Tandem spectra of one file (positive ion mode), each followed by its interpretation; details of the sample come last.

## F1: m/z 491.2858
135.0787:5 136.0773:24 177.0422:5 185.1297:5 229.1534:100[C11H21N2O3+] 230.1583:5 235.1425:13 315.0334:5 341.0764:6 385.1590:5
Result: Tentative composition C25H39N4O6+. This scan alone may not settle the call. RT 3.1 min.
Chance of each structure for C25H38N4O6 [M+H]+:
16% tyrosyl-l-valyl-l-prolyl-l-leucine, CC(C)CC(NC(=O)C1CCCN1C(=O)C(NC(=O)C(N)Cc1ccc(O)cc1)C(C)C)C(=O)O
84% none of these

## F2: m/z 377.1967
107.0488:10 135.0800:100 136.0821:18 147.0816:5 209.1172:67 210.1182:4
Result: Formula: undetermined. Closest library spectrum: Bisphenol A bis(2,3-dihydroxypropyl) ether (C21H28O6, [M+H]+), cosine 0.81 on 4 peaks; too weak to name it. RT 3.7 min.

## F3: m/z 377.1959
107.0486:12[C7H7O+] 111.0805:6[C7H11O+] 115.0748:5[C6H11O2+] 135.0797:100[C9H11O+] 136.0838:11 191.1036:4 209.1170:58[C12H17O3+] 210.1207:6
Result: Likely Bisphenol A bis(2,3-dihydroxypropyl) ether, CC(C)(c1ccc(OCC(O)CO)cc1)c1ccc(OCC(O)CO)cc1 (C21H28O6, [M+H]+). Class: Benzene and substituted derivatives. RT 3.7 min.
Chance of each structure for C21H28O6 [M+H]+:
82% Bisphenol A bis(2,3-dihydroxypropyl) ether, CC(C)(c1ccc(OCC(O)CO)cc1)c1ccc(OCC(O)CO)cc1
18% none of these

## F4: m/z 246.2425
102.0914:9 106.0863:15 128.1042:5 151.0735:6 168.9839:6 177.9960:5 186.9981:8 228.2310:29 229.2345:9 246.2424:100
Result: The ion is C14H32NO2+. RT 3.8 min.

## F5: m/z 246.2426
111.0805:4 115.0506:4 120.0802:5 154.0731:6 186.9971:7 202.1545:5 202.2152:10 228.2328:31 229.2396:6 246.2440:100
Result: The ion is C14H32NO2+. RT 3.8 min.

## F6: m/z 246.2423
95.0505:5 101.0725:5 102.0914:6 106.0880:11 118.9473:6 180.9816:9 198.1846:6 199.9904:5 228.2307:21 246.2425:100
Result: Tentative composition C14H32NO2+. RT 3.8 min.

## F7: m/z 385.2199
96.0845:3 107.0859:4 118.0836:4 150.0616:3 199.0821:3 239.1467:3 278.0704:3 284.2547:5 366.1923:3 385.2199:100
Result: Tentative composition C20H33O7+. This ion alone may not settle the call. RT 4.0 min.

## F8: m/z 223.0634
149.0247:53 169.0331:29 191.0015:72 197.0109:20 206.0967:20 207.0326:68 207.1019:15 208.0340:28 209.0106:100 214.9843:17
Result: Precursor loses 3 H2O to 169.0331. Formula: undetermined. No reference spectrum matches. RT 4.0 min.

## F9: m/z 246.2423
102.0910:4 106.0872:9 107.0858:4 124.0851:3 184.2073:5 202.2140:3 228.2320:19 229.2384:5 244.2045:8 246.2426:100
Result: The ion is C14H32NO2+. RT 4.1 min.

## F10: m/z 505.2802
111.0800:44[C7H11O+] 135.0809:87[C9H11O+] 157.0845:7 173.0888:7 185.0839:8 189.0806:8 191.1051:7 209.1180:100[C12H17O3+] 210.1209:17 345.1531:8[C16H25O8+]
Result: Tentative composition C28H41O8+. This scan alone may not settle the call. RT 4.2 min.

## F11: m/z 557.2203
133.0919:6 173.0815:7[C8H13O4+] 213.0739:12[C8H14NaO5+] 217.1084:11 239.0930:8 341.1186:32[C14H22NaO8+] 367.1380:17[C18H23O8+] 385.1450:31[C16H26NaO9+] 411.1621:14[C18H28NaO9+] 557.2201:100[precursor]
Result: C24H38NaO13+; most likely C24H38O13 as [M+Na]+. No structure assigned. This scan alone may not settle the call. RT 4.3 min.
Chance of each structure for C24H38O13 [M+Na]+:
15% O=C(O)CCCCC(=O)OCCOC(=O)CCCCC(=O)OCCOC(=O)CCCCC(=O)OCCO (in silico)
85% none of these

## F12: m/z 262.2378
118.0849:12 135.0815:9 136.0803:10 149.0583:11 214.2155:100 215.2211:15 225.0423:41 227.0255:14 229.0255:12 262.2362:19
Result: Tentative composition C14H32NO3+. RT 4.3 min.

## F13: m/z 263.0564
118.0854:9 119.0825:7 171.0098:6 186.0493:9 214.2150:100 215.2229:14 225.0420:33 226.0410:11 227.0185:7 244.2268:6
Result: Formula: undetermined. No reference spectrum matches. RT 4.4 min.

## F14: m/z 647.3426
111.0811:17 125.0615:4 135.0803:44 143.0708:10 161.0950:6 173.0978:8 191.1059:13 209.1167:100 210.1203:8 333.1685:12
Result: Small ions: 143.0708 C7H11O3+, 135.0803 C9H11O+, 111.0811 C7H11O+. Formula: undetermined. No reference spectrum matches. RT 4.4 min.

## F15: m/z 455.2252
97.1036:3 125.0972:2 126.1021:2 189.1123:13[C9H17O4+] 211.0931:37[C9H16NaO4+] 212.0973:7 245.1363:11[C10H22NaO5+] 267.1204:32[C12H20NaO5+] 268.1243:3 455.2243:100[precursor]
Result: Tentative composition C21H36NaO9+. RT 4.5 min.

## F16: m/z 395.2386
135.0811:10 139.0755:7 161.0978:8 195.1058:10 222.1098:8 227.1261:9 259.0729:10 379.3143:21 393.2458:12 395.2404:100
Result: Small ions: 135.0811 C9H11O+. Formula: undetermined. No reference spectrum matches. RT 4.5 min.

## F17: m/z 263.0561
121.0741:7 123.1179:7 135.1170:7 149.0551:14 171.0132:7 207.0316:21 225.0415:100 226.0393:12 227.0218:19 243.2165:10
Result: Reads as siloxane background ion. This scan alone may not settle the call. RT 4.7 min.

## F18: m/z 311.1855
111.0445:9[C6H7O2+] 121.0996:3 153.0542:16[C8H9O3+] 163.1111:5[C11H15O+] 181.1220:7[C11H17O2+] 191.1055:13[C12H15O2+] 195.1000:3 209.1162:100[C12H17O3+] 210.1235:12 237.1118:19[C13H17O4+ loss of C4H10O]
Result: C17H27O5+; most likely C17H26O5 as [M+H]+. No structure assigned. RT 4.8 min.

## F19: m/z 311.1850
111.0433:7[C6H7O2+] 153.0542:20[C8H9O3+] 181.1191:6 191.1067:8[C12H15O2+] 193.0850:3 209.1177:100[C12H17O3+] 210.1221:9 237.1110:12[C13H17O4+ loss of C4H10O]
Result: C17H27O5+; most likely C17H26O5 as [M+H]+. No structure assigned. RT 4.9 min.

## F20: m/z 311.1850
111.0433:7[C6H7O2+] 153.0537:15[C8H9O3+] 163.1150:5 181.0500:5[C9H9O4+] 181.1238:6 191.1073:13[C12H15O2+] 192.1125:5 209.1174:100[C12H17O3+] 210.1217:12 237.1133:20
Result: Tentative composition C17H27O5+. This scan alone may not settle the call. RT 4.9 min.

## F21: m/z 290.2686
118.0864:9[C5H12NO2+] 242.2476:100[C15H32NO+ loss of CH4O2] 243.2522:18 272.2577:6[C16H34NO2+ loss of H2O] 290.2680:43[precursor]
Result: C16H36NO3+; most likely C16H35NO3 as [M+H]+. No structure assigned. Class: Organonitrogen compounds. RT 4.9 min.
Chance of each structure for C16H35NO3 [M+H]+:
46% N,N-bis(2-hydroxyethyl)dodecan-1-amine oxide, CCCCCCCCCCCC[N+]([O-])(CCO)CCO
54% none of these

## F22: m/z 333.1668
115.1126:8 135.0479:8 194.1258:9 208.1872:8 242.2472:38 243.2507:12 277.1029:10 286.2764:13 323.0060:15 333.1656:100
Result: The ion is C17H26NaO5+. This ion alone may not settle the call. RT 5.0 min.

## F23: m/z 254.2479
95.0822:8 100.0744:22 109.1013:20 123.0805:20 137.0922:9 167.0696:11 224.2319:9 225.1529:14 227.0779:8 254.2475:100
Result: Tentative composition C16H32NO+. RT 5.0 min.

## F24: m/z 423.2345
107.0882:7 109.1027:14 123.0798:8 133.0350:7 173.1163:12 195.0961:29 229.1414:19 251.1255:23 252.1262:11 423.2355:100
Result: Tentative composition C21H36NaO7+. RT 5.2 min.

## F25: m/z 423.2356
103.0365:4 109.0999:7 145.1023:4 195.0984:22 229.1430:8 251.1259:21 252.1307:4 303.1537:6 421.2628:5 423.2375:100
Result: Tentative composition C21H36NaO7+. This scan alone may not settle the call. RT 5.2 min.

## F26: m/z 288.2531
106.0860:81[C4H12NO2+] 109.1012:4 123.1194:6 155.0188:9 171.0117:16 221.0998:4 227.2009:100[C14H27O2+ loss of C2H7NO] 228.2036:14 268.2994:19 270.2414:30[C16H32NO2+ loss of H2O]
Result: Tentatively Lauryl diethanolamide, CCCCCCCCCCCC(=O)N(CCO)CCO or a related isomer (C16H33NO3, [M+H]+). This scan alone may not settle the call. RT 5.4 min.
Chance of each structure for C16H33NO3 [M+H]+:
52% Lauryl diethanolamide, CCCCCCCCCCCC(=O)N(CCO)CCO
3% 2-(2-aminoethoxy)ethyl dodecanoate, CCCCCCCCCCCC(=O)OCCOCCN
45% none of these

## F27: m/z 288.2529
95.0861:8[C7H11+] 106.0867:82[C4H12NO2+] 107.0896:5 171.0133:5 226.2159:6[C14H28NO+ loss of C2H6O2] 227.2001:100[C14H27O2+ loss of C2H7NO] 228.2040:15 268.2988:17 269.3029:8 270.2411:30[C16H32NO2+ loss of H2O]
Result: Tentatively Lauryl diethanolamide, CCCCCCCCCCCC(=O)N(CCO)CCO or a related isomer (C16H33NO3, [M+H]+). This scan alone may not settle the call. RT 5.4 min.
Chance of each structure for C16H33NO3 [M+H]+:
52% Lauryl diethanolamide, CCCCCCCCCCCC(=O)N(CCO)CCO
3% 2-(2-aminoethoxy)ethyl dodecanoate, CCCCCCCCCCCC(=O)OCCOCCN
45% none of these

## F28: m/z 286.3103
95.0873:7 97.1017:11[C7H13+] 121.1008:5 169.0900:6 171.0162:9 176.1458:6 183.0893:7 227.1985:9 268.2992:100[C18H38N+ loss of H2O] 269.3029:35
Result: Tentatively the lipid SPB 18:0;O (C18H39NO, [M+H]+). RT 5.5 min.

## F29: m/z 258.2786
113.0986:1 122.0980:1 147.1195:1 149.0441:2 167.0556:6 183.0926:2 214.2557:1 240.2684:24[C16H34N+ loss of H2O] 241.2724:6 258.2786:100[precursor]
Result: Tentative composition C16H36NO+. RT 5.6 min.

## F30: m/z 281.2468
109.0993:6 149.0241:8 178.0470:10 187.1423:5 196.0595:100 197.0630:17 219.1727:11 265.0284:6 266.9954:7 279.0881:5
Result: Tentative composition C18H33O2+. Some main peaks are unassigned, so the spectrum may be mixed. RT 5.6 min.

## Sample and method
Acquired on: maXis
This injection: method: C18 reversed phase LC, maXis Q-TOF, ESI positive; run type: blank
Data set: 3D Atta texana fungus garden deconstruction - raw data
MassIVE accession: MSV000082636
